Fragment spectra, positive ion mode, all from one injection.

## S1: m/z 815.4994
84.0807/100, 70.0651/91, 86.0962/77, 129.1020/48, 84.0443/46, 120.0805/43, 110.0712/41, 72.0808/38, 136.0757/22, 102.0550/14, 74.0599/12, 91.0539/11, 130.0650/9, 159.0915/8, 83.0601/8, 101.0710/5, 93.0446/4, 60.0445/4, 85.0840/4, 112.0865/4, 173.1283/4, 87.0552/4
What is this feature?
Fragments with one fitting formula: 159.0915 C10H11N2+, 136.0757 C8H10NO+, 130.0650 C9H8N+, 129.1020 C6H13N2O+, 120.0805 C8H10N+, 110.0712 C5H8N3+, 102.0550 C4H8NO2+, 91.0539 C7H7+, 86.0962 C5H12N+, 84.0807 C5H10N+, 84.0443 C4H6NO+, 83.0601 C4H7N2+, 74.0599 C3H8NO+, 72.0808 C4H10N+, 70.0651 C4H8N+. Often a marker: 136.0757 (tyrosine immonium), 120.0805 (phenylalanine immonium), 110.0712 (histidine immonium); isomers are possible. It comes off at 367 s.

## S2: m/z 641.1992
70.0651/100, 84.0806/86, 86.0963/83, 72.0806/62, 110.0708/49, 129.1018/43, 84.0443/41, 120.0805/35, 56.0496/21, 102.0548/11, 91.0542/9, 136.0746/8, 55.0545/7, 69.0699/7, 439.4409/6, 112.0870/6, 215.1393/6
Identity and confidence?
Fragments with one fitting formula: 129.1018 C6H13N2O+, 120.0805 C8H10N+, 112.0870 C5H10N3+, 110.0708 C5H8N3+, 102.0548 C4H8NO2+, 91.0542 C7H7+, 86.0963 C5H12N+, 84.0806 C5H10N+, 84.0443 C4H6NO+, 72.0806 C4H10N+, 70.0651 C4H8N+, 69.0699 C5H9+, 56.0496 C3H6N+, 55.0545 C4H7+. Often a marker: 120.0805 (phenylalanine immonium), 110.0708 (histidine immonium), 86.0963 (leucine or isoleucine immonium); isomers are possible. It comes off at 151 s.

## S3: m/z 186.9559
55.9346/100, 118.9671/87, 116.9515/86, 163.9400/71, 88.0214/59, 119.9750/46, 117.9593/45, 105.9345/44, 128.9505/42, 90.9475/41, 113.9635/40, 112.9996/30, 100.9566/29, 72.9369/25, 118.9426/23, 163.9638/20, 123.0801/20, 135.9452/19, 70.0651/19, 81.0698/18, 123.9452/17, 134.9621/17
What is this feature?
Likely inorganic or metal-containing ion. It comes off at 450 s.

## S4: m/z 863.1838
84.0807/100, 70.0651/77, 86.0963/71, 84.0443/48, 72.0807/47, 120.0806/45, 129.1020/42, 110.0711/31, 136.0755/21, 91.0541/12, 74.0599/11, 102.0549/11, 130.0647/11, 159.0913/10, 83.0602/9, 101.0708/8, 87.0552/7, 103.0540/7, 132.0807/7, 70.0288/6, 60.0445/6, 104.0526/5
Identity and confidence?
Fragments with one fitting formula: 159.0913 C10H11N2+, 136.0755 C8H10NO+, 132.0807 C9H10N+, 130.0647 C9H8N+, 129.1020 C6H13N2O+, 120.0806 C8H10N+, 110.0711 C5H8N3+, 103.0540 C8H7+, 102.0549 C4H8NO2+, 101.0708 C4H9N2O+, 91.0541 C7H7+, 87.0552 C3H7N2O+, 86.0963 C5H12N+, 84.0807 C5H10N+, 84.0443 C4H6NO+, 83.0602 C4H7N2+, 74.0599 C3H8NO+, 72.0807 C4H10N+, 70.0651 C4H8N+, 70.0288 C3H4NO+, 60.0445 C2H6NO+. Often a marker: 136.0755 (tyrosine immonium), 120.0806 (phenylalanine immonium), 110.0711 (histidine immonium); isomers are possible. It comes off at 152 s.

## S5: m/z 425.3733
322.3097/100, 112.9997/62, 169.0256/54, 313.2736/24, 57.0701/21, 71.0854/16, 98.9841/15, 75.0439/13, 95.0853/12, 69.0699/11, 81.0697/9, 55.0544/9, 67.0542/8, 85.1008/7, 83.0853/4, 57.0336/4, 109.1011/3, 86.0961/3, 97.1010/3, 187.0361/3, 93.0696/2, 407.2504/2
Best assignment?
Likely CCCCCCCCC=CCCCCCCCC(=O)NCCC[N+](C)(C)CC(=O)[O-] or a close isomer (C25H48N2O3, [M+H]+). It comes off at 178 s.
Chance of each structure for C25H48N2O3 [M+H]+: CCCCCCCCC=CCCCCCCCC(=O)NCCC[N+](C)(C)CC(=O)[O-] (77%); none of these (23%)
Peaks: 55.0544 C4H7+; 57.0336 C3H5O+; 57.0701 C4H9+; 67.0542 C5H7+; 69.0699 C5H9+; 71.0854 C5H11+; 75.0439 C3H7O2+; 81.0697 C6H9+; 83.0853 C6H11+; 85.1008 C6H13+; 95.0853 C7H11+; 313.2736 C19H37O3+; 322.3097 C21H40NO+

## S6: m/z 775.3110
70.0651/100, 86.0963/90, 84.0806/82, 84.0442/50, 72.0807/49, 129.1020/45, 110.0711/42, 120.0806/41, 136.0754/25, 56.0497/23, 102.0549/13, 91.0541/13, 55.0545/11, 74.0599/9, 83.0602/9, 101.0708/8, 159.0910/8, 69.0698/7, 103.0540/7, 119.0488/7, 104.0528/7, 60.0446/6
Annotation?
Fragments with one fitting formula: 159.0910 C10H11N2+, 136.0754 C8H10NO+, 129.1020 C6H13N2O+, 120.0806 C8H10N+, 110.0711 C5H8N3+, 103.0540 C8H7+, 102.0549 C4H8NO2+, 101.0708 C4H9N2O+, 91.0541 C7H7+, 86.0963 C5H12N+, 84.0806 C5H10N+, 84.0442 C4H6NO+, 83.0602 C4H7N2+, 74.0599 C3H8NO+, 72.0807 C4H10N+, 70.0651 C4H8N+, 69.0698 C5H9+, 60.0446 C2H6NO+, 56.0497 C3H6N+, 55.0545 C4H7+. Often a marker: 136.0754 (tyrosine immonium), 120.0806 (phenylalanine immonium), 110.0711 (histidine immonium); isomers are possible. It comes off at 158 s.

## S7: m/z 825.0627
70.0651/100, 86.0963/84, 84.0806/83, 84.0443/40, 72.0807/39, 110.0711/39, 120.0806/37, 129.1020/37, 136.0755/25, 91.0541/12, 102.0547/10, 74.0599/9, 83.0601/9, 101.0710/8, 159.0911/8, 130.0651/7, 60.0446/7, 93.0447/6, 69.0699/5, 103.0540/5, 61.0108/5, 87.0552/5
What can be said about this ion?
Fragments with one fitting formula: 159.0911 C10H11N2+, 136.0755 C8H10NO+, 130.0651 C9H8N+, 129.1020 C6H13N2O+, 120.0806 C8H10N+, 110.0711 C5H8N3+, 103.0540 C8H7+, 102.0547 C4H8NO2+, 101.0710 C4H9N2O+, 93.0447 C5H5N2+, 91.0541 C7H7+, 86.0963 C5H12N+, 84.0806 C5H10N+, 84.0443 C4H6NO+, 83.0601 C4H7N2+, 74.0599 C3H8NO+, 72.0807 C4H10N+, 70.0651 C4H8N+, 69.0699 C5H9+, 60.0446 C2H6NO+. Often a marker: 136.0755 (tyrosine immonium), 120.0806 (phenylalanine immonium), 110.0711 (histidine immonium); isomers are possible. It comes off at 162 s.

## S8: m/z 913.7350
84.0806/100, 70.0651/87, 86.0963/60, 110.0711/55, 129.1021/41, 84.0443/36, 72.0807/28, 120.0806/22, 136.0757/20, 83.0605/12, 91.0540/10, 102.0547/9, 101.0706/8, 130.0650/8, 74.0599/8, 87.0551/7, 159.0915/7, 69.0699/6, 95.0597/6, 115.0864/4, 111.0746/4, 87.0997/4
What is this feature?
Fragments with one fitting formula: 159.0915 C10H11N2+, 136.0757 C8H10NO+, 130.0650 C9H8N+, 129.1021 C6H13N2O+, 120.0806 C8H10N+, 110.0711 C5H8N3+, 102.0547 C4H8NO2+, 101.0706 C4H9N2O+, 95.0597 C5H7N2+, 91.0540 C7H7+, 87.0551 C3H7N2O+, 86.0963 C5H12N+, 84.0806 C5H10N+, 84.0443 C4H6NO+, 83.0605 C4H7N2+, 74.0599 C3H8NO+, 72.0807 C4H10N+, 70.0651 C4H8N+, 69.0699 C5H9+. Often a marker: 136.0757 (tyrosine immonium), 120.0806 (phenylalanine immonium), 110.0711 (histidine immonium); isomers are possible. It comes off at 370 s.

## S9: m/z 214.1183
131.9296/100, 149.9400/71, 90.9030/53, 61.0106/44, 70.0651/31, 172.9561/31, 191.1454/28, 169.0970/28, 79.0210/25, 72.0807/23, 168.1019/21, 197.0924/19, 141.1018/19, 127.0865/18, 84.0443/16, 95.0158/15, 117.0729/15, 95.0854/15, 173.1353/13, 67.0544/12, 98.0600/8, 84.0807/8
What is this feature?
Tentative composition C9H16N3O3+. This spectrum alone may not be enough to confirm it. Much of the strong signal is not assigned to this ion. It comes off at 151 s.

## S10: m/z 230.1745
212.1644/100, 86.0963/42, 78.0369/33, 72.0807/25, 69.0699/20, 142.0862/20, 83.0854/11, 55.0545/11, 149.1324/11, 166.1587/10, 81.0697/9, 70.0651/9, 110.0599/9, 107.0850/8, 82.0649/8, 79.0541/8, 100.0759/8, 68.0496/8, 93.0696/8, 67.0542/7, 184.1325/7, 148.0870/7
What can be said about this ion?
Likely formula C12H23NO3 ([M+H]+, ion C12H24NO3+). It comes off at 152 s.
Chance of each structure for C12H23NO3 [M+H]+: CCCCCCCC(=O)C(N)CCC(=O)O (in silico) (6%); CCCCCC(O)C=CCNC(C)C(=O)O (6%); none of these (88%)
Peaks: 55.0545 C4H7+; 67.0542 C5H7+; 68.0496 C4H6N+; 69.0699 C5H9+; 70.0651 C4H8N+; 72.0807 C4H10N+; 79.0541 C6H7+; 81.0697 C6H9+; 82.0649 C5H8N+; 83.0854 C6H11+; 86.0963 C5H12N+; 93.0696 C7H9+; 100.0759 C5H10NO+; 107.0850 C8H11+; 110.0599 C6H8NO+; 142.0862 C7H12NO2+ (loss of C5H12O); 149.1324 C11H17+ (loss of CH7NO3); 166.1587 C11H20N+ (loss of CH2O2 + H2O); 184.1325 C10H18NO2+ (loss of C2H6O); 212.1644 C12H22NO2+ (loss of H2O)

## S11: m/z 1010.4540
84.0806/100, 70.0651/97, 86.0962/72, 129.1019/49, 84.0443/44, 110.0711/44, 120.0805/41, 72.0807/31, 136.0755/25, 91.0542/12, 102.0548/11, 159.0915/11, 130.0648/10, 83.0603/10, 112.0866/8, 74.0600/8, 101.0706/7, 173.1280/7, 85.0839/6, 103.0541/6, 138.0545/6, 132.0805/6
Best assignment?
Fragments with one fitting formula: 173.1280 C8H17N2O2+, 159.0915 C10H11N2+, 138.0545 C7H8NO2+, 136.0755 C8H10NO+, 132.0805 C9H10N+, 130.0648 C9H8N+, 129.1019 C6H13N2O+, 120.0805 C8H10N+, 112.0866 C5H10N3+, 110.0711 C5H8N3+, 103.0541 C8H7+, 102.0548 C4H8NO2+, 101.0706 C4H9N2O+, 91.0542 C7H7+, 86.0962 C5H12N+, 84.0806 C5H10N+, 84.0443 C4H6NO+, 83.0603 C4H7N2+, 74.0600 C3H8NO+, 72.0807 C4H10N+, 70.0651 C4H8N+. Often a marker: 136.0755 (tyrosine immonium), 120.0805 (phenylalanine immonium), 110.0711 (histidine immonium); isomers are possible. It comes off at 359 s.

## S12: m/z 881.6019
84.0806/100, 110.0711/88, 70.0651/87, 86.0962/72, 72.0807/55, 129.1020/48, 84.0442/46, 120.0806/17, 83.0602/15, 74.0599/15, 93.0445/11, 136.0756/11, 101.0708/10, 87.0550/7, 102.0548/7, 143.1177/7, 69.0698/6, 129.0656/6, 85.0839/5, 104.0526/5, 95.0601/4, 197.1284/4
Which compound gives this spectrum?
Tentative composition C46H86N2NaO12+. Another ion of the same compound would help confirm this. It comes off at 148 s.
Peaks: 69.0698 C5H9+; 70.0651 C4H8N+; 72.0807 C4H10N+; 74.0599 C3H8NO+; 83.0602 C4H7N2+; 84.0442 C4H6NO+; 84.0806 C5H10N+; 86.0962 C5H12N+; 87.0550 C3H7N2O+; 93.0445 C5H5N2+; 95.0601 C5H7N2+; 101.0708 C4H9N2O+; 102.0548 C4H8NO2+; 120.0806 C8H10N+; 129.0656 C5H9N2O2+; 129.1020 C6H13N2O+; 136.0756 C8H10NO+; 143.1177 C7H15N2O+; 197.1284 C10H17N2O2+

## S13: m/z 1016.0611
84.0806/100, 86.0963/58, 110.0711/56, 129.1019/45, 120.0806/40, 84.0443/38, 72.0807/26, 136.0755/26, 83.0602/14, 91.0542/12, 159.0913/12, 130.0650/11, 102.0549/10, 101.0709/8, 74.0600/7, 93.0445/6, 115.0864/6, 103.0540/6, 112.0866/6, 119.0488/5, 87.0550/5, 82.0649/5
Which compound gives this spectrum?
Fragments with one fitting formula: 159.0913 C10H11N2+, 136.0755 C8H10NO+, 130.0650 C9H8N+, 129.1019 C6H13N2O+, 120.0806 C8H10N+, 115.0864 C5H11N2O+, 112.0866 C5H10N3+, 110.0711 C5H8N3+, 103.0540 C8H7+, 102.0549 C4H8NO2+, 101.0709 C4H9N2O+, 93.0445 C5H5N2+, 91.0542 C7H7+, 87.0550 C3H7N2O+, 86.0963 C5H12N+, 84.0806 C5H10N+, 84.0443 C4H6NO+, 83.0602 C4H7N2+, 82.0649 C5H8N+, 74.0600 C3H8NO+, 72.0807 C4H10N+. Often a marker: 136.0755 (tyrosine immonium), 120.0806 (phenylalanine immonium), 110.0711 (histidine immonium); isomers are possible. It comes off at 363 s.

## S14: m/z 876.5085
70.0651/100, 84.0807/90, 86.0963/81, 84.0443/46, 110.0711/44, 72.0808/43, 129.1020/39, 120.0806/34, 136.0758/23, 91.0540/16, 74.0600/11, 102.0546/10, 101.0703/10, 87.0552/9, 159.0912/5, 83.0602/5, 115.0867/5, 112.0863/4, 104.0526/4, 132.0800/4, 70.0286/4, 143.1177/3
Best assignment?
Fragments with one fitting formula: 159.0912 C10H11N2+, 136.0758 C8H10NO+, 129.1020 C6H13N2O+, 120.0806 C8H10N+, 110.0711 C5H8N3+, 102.0546 C4H8NO2+, 101.0703 C4H9N2O+, 91.0540 C7H7+, 87.0552 C3H7N2O+, 86.0963 C5H12N+, 84.0807 C5H10N+, 84.0443 C4H6NO+, 83.0602 C4H7N2+, 74.0600 C3H8NO+, 72.0808 C4H10N+, 70.0651 C4H8N+. Often a marker: 136.0758 (tyrosine immonium), 120.0806 (phenylalanine immonium), 110.0711 (histidine immonium); isomers are possible. It comes off at 353 s.

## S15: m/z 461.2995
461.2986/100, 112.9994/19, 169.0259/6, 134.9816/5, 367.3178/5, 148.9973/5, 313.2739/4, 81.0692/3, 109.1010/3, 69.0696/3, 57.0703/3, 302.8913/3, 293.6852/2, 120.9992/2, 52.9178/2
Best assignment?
[M+Na]+ of C22H47O6P; a weak lead is mLPA(O-18:0), CCCCCCCCCCCCCCCCCCOCC(O)COP(=O)(O)OC or something close to it. Class: Glycerophospholipids. Another ion of the same compound would help confirm this. It comes off at 250 s.
Peaks: 57.0703 C4H9+; 69.0696 C5H9+; 81.0692 C6H9+; 109.1010 C8H13+; 134.9816 CH5NaO4P+; 148.9973 C2H7NaO4P+; 313.2739 C19H37O3+; 367.3178 C21H44NaO3+ (loss of CH3O3P); 461.2986 C22H47NaO6P+ precursor

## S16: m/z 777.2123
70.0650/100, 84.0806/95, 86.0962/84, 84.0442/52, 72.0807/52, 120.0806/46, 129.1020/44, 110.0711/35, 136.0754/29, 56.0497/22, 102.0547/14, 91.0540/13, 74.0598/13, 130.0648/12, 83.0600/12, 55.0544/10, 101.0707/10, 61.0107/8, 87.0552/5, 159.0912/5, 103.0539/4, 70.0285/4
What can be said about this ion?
Fragments with one fitting formula: 136.0754 C8H10NO+, 130.0648 C9H8N+, 129.1020 C6H13N2O+, 120.0806 C8H10N+, 110.0711 C5H8N3+, 102.0547 C4H8NO2+, 101.0707 C4H9N2O+, 91.0540 C7H7+, 87.0552 C3H7N2O+, 86.0962 C5H12N+, 84.0806 C5H10N+, 84.0442 C4H6NO+, 83.0600 C4H7N2+, 74.0598 C3H8NO+, 72.0807 C4H10N+, 70.0650 C4H8N+, 56.0497 C3H6N+, 55.0544 C4H7+. Often a marker: 136.0754 (tyrosine immonium), 120.0806 (phenylalanine immonium), 110.0711 (histidine immonium); isomers are possible. It comes off at 359 s.

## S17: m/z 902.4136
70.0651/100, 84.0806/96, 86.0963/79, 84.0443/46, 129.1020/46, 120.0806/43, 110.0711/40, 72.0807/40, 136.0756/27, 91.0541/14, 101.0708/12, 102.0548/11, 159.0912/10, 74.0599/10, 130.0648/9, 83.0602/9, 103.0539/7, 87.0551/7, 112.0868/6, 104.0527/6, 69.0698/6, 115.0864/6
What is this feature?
Fragments with one fitting formula: 159.0912 C10H11N2+, 136.0756 C8H10NO+, 130.0648 C9H8N+, 129.1020 C6H13N2O+, 120.0806 C8H10N+, 115.0864 C5H11N2O+, 112.0868 C5H10N3+, 110.0711 C5H8N3+, 103.0539 C8H7+, 102.0548 C4H8NO2+, 101.0708 C4H9N2O+, 91.0541 C7H7+, 87.0551 C3H7N2O+, 86.0963 C5H12N+, 84.0806 C5H10N+, 84.0443 C4H6NO+, 83.0602 C4H7N2+, 74.0599 C3H8NO+, 72.0807 C4H10N+, 70.0651 C4H8N+, 69.0698 C5H9+. Often a marker: 136.0756 (tyrosine immonium), 120.0806 (phenylalanine immonium), 110.0711 (histidine immonium); isomers are possible. It comes off at 154 s.

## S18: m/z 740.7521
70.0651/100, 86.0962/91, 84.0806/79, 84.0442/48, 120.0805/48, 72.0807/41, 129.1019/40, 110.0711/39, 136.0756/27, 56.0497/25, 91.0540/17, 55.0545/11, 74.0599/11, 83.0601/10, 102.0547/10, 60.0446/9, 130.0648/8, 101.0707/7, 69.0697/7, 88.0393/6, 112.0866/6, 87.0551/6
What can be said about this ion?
Fragments with one fitting formula: 136.0756 C8H10NO+, 130.0648 C9H8N+, 129.1019 C6H13N2O+, 120.0805 C8H10N+, 112.0866 C5H10N3+, 110.0711 C5H8N3+, 102.0547 C4H8NO2+, 101.0707 C4H9N2O+, 91.0540 C7H7+, 88.0393 C3H6NO2+, 87.0551 C3H7N2O+, 86.0962 C5H12N+, 84.0806 C5H10N+, 84.0442 C4H6NO+, 83.0601 C4H7N2+, 74.0599 C3H8NO+, 72.0807 C4H10N+, 70.0651 C4H8N+, 69.0697 C5H9+, 60.0446 C2H6NO+, 56.0497 C3H6N+, 55.0545 C4H7+. Often a marker: 136.0756 (tyrosine immonium), 120.0805 (phenylalanine immonium), 110.0711 (histidine immonium); isomers are possible. It comes off at 157 s.

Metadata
MS platform: Q Exactive
Method: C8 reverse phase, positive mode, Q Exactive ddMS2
Run type: blank
Dataset: Mice GIMap Small-Intestine Positive
MassIVE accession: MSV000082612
